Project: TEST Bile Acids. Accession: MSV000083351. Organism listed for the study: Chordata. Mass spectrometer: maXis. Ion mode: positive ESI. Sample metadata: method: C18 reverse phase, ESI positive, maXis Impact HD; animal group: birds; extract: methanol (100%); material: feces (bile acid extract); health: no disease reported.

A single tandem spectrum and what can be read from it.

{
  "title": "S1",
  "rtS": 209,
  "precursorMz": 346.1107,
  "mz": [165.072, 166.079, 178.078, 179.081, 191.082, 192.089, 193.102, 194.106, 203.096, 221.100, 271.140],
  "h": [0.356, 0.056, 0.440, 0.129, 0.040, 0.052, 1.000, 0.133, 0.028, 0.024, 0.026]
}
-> Ion formula probably C18H20NO4S+. (p = 0.72).
Fragment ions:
178.078 C14H10+•
193.102 C15H13+
